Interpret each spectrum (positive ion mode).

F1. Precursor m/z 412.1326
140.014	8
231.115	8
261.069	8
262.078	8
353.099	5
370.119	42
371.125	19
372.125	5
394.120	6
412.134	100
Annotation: Ranked ion formulas (unconfirmed): C21H19FN3O5+ (89% of fragment height). Neutral losses: H2O to 394.120. tR 4.1 min.

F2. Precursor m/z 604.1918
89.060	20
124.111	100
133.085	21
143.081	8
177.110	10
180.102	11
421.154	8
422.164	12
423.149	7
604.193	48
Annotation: Small ions: 143.081 C6H11N2O2+, 124.111 C8H14N+, 89.060 C4H9O2+. Often a marker: 89.060 (polyethylene glycol unit); isomers are possible. tR 4.1 min.

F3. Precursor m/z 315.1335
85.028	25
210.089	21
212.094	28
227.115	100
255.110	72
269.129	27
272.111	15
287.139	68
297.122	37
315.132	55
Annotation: Ion C17H19N2O4+, likely [M+H]+ of C17H18N2O4; structure open. tR 4.1 min.

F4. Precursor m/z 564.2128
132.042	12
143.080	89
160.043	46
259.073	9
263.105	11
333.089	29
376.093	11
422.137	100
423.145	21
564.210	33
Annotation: Ion C25H34N5O8S+, likely [M+H]+ of C25H33N5O8S; structure open. tR 4.1 min.
Structure candidates for C25H33N5O8S [M+H]+, most likely first: CCOC(=O)C(NC(=O)C(NC(=O)N1CCN(CC)C(=O)C1=O)c1ccccc1)C1NC(C(=O)O)C(C)(C)S1 (in silico) 0.22; not listed 0.78
Peak formulas, by exact mass: 143.080 = C6H11N2O2+; 160.043 = C6H10NO2S+; 333.089 = C16H17N2O4S+; 422.137 = C19H24N3O6S+; 564.210 = C25H34N5O8S+ precursor

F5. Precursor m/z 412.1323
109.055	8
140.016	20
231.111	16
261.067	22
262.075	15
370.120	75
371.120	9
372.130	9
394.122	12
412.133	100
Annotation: Ranked ion formulas (unconfirmed): C21H22N3O4S+ (76% of fragment height). Top candidate: [M+H]+ of C21H21N3O4S. If C21H22N3O4S+: main product ions: 394.122 C21H20N3O3S+, 370.120 C19H20N3O3S+, 261.067 C13H13N2O2S+, 231.111 C13H15N2O2+, 140.016 C6H6NOS+. Neutral losses: H2O to 394.122, C2H2O to 370.120. tR 4.1 min.

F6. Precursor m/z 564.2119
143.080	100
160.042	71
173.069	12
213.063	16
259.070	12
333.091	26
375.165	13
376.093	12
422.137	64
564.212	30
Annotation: Ion C25H34N5O8S+, likely [M+H]+ of C25H33N5O8S; structure open. tR 4.1 min.
Structure candidates for C25H33N5O8S [M+H]+, most likely first: CCOC(=O)C(NC(=O)C(NC(=O)N1CCN(CC)C(=O)C1=O)c1ccccc1)C1NC(C(=O)O)C(C)(C)S1 (in silico) 0.22; not listed 0.78
Peak formulas, by exact mass: 143.080 = C6H11N2O2+; 160.042 = C6H10NO2S+; 173.069 = C8H7N5+•; 422.137 = C19H24N3O6S+; 564.212 = C25H34N5O8S+ precursor

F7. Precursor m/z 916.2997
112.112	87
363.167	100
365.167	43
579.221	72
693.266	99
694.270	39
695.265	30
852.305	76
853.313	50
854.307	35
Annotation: Small ions: 112.112 C7H14N+. tR 4.1 min.

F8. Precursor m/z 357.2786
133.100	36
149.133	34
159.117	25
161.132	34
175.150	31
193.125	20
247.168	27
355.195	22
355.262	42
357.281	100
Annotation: Small ions: 161.132 C12H17+, 159.117 C12H15+, 149.133 C11H17+. tR 4.1 min.

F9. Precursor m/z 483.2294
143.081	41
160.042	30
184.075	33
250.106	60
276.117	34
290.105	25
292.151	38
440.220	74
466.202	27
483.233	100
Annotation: Ranked ion formulas (unconfirmed): C22H35N4O6S+ (88% of fragment height). Neutral losses: NH3 to 466.202. Small ions: 143.081 C6H11N2O2+. tR 4.2 min.

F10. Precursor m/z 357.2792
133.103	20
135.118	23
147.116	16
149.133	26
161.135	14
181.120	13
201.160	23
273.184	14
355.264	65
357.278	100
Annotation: Small ions: 149.133 C11H17+, 147.116 C11H15+. tR 4.2 min.

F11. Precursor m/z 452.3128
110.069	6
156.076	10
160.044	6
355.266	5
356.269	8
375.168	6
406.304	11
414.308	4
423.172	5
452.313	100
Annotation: Tentative composition C24H42N3O5+. This scan alone may not settle the call. tR 4.2 min.

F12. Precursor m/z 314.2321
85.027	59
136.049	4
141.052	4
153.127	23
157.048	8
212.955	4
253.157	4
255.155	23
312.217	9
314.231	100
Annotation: Ion formula C17H32NO4+; adduct and structure open. tR 4.2 min.

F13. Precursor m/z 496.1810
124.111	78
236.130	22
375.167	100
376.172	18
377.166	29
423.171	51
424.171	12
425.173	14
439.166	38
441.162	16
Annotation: Small ions: 124.111 C8H14N+. tR 4.3 min.

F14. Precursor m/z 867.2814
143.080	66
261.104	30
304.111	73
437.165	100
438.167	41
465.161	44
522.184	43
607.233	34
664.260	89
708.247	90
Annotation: Not annotated. tR 4.3 min.

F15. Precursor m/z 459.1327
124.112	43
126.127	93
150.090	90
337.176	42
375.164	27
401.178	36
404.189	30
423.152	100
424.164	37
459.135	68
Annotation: Small ions: 126.127 C8H16N+, 124.112 C8H14N+. tR 4.3 min.

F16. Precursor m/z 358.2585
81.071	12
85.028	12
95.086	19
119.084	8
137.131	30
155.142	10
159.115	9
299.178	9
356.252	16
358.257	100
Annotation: Tentative composition C19H36NO5+. tR 4.3 min.

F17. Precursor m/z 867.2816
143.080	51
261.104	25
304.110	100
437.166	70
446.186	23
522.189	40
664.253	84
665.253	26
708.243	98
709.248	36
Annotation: No annotation. tR 4.3 min.

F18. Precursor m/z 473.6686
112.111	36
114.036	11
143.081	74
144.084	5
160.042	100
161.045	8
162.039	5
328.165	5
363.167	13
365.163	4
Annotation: Small ions: 143.081 C6H11N2O2+, 112.111 C7H14N+. tR 4.3 min.

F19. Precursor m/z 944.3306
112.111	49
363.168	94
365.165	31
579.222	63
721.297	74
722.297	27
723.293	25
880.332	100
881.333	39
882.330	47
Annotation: Small ions: 112.111 C7H14N+. tR 4.3 min.

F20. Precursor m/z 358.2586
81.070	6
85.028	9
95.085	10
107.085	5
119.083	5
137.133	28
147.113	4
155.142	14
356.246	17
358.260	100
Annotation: Tentative composition C19H36NO5+. tR 4.3 min.

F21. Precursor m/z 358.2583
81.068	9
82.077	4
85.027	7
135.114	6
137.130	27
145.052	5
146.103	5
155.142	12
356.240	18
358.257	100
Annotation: Unknown. tR 4.4 min.

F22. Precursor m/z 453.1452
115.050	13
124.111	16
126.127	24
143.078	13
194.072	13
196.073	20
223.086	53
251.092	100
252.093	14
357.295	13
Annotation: Tentative composition C22H22ClN6O3+. tR 4.4 min.
Structure candidates for C22H21ClN6O3 [M+H]+, most likely first: CC(=O)CCc1nc(Cl)c(CO)n1Cc1ccc(-c2ccccc2-c2nn[nH]n2)c(O)c1 (in silico) 0.05; CCCC(O)c1nc(Cl)c(C=O)n1Cc1ccc(-c2ccccc2-c2nn[nH]n2)cc1O (in silico) 0.05; CCCCc1nc(Cl)c(C(=O)O)n1Cc1ccc(-c2ccc(O)cc2-c2nn[nH]n2)cc1 0.04; not listed 0.86
Peak formulas, by exact mass: 115.050 = C4H7N2O2+; 124.111 = C8H14N+; 126.127 = C8H16N+; 194.072 = C11H13ClN+; 223.086 = C14H11N2O+; 251.092 = C14H11N4O+

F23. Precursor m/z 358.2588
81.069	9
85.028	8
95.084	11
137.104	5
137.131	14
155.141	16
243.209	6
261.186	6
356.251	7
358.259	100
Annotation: Small ions: 137.131 C10H17+, 85.028 C4H5O2+, 81.069 C6H9+. tR 4.4 min.

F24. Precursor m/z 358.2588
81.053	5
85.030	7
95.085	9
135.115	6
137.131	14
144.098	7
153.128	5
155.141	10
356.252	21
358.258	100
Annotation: Small ions: 153.128 C10H17O+, 95.085 C7H11+. tR 4.4 min.

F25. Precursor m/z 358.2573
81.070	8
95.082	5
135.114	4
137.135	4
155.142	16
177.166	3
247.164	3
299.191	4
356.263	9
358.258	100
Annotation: Tentative composition C19H36NO5+. The call may need more than this one scan. tR 4.4 min.

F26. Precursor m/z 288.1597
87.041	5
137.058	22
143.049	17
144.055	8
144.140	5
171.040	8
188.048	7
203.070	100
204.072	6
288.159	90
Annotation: Ion formula C17H22NO3+; adduct and structure open. This scan alone may not settle the call. tR 4.4 min.
Peak formulas, by exact mass: 143.049 = C10H7O+; 203.070 = C12H11O3+ (C5H11N lost); 288.159 = C17H22NO3+ precursor

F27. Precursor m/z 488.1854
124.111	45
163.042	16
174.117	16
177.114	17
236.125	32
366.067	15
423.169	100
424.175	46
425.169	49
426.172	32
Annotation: Ranked ion formulas (unconfirmed): C24H30N3O6S+ (88% of fragment height). tR 4.4 min.

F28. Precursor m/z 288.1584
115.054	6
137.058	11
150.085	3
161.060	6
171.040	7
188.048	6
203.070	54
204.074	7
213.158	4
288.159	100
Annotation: Ion formula C17H22NO3+; adduct and structure open. This scan alone may not settle the call. tR 4.4 min.
Peak formulas, by exact mass: 115.054 = C9H7+; 161.060 = C10H9O2+; 203.070 = C12H11O3+ (C5H11N lost); 288.159 = C17H22NO3+ precursor

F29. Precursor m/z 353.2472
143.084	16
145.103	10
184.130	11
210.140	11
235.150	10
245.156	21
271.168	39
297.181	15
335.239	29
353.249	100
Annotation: Ion formula C24H33O2+; adduct and structure open. This scan alone may not settle the call. tR 4.5 min.

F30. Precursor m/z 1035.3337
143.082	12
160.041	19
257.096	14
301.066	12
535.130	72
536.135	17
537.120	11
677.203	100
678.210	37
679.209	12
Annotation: Tentative composition C46H55N10O14S2+. tR 4.5 min.

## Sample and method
Organism or sample type: Homo sapiens
Acquired on: maXis
Study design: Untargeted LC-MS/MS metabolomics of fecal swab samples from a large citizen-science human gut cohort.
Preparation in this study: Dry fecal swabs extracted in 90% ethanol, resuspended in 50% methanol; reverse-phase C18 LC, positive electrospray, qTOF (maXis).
Clinical group: unhealthy (not otherwise specified)
Extract: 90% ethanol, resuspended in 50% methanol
Material: feces
Title: AmericanGut3K dataset
